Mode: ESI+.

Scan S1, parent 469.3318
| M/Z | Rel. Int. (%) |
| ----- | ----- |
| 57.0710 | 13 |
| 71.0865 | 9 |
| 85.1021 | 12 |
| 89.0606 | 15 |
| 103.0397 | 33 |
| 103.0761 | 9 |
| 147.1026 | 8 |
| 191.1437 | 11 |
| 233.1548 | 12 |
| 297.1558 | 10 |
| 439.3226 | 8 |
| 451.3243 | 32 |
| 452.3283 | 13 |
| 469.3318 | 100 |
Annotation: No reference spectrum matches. Formula: undetermined. Fragments with one fitting formula: 147.1026 C7H15O3+, 103.0761 C5H11O2+, 103.0397 C4H7O3+, 89.0606 C4H9O2+, 85.1021 C6H13+, 71.0865 C5H11+. Possible markers: 89.0606 (polyethylene glycol unit). Retention time: 155 s.

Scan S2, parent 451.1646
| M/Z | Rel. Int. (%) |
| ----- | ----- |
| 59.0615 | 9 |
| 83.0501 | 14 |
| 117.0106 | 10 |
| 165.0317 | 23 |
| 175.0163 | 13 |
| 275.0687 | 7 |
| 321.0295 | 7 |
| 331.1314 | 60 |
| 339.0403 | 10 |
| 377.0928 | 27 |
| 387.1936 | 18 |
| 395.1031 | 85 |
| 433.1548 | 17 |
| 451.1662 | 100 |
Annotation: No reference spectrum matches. Formula: undetermined. Fragments with one fitting formula: 83.0501 C5H7O+. Retention time: 156 s.

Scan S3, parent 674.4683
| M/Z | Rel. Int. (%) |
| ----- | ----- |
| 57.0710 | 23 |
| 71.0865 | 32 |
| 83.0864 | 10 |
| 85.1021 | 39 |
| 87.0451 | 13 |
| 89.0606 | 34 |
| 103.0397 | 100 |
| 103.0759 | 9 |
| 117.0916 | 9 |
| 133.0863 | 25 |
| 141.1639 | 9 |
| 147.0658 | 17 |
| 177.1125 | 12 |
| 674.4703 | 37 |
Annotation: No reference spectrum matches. Formula: undetermined. Fragments with one fitting formula: 141.1639 C10H21+, 133.0863 C6H13O3+, 117.0916 C6H13O2+, 103.0759 C5H11O2+, 103.0397 C4H7O3+, 89.0606 C4H9O2+, 87.0451 C4H7O2+, 85.1021 C6H13+, 83.0864 C6H11+, 71.0865 C5H11+. Possible markers: 133.0863 (polyethylene glycol unit), 89.0606 (polyethylene glycol unit). Retention time: 156 s.

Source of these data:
Organism or sample type: Sphingomonas_sp
Acquired on: Q Exactive
Study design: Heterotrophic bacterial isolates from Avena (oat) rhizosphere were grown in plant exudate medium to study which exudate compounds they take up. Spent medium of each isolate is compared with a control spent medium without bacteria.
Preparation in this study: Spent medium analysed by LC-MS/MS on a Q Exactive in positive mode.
Material: spent medium
Strain: URHD0057
Treatment: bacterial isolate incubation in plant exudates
Method: Q Exactive, positive mode, LC-MS/MS
Study: Avena isolates exudates uptake
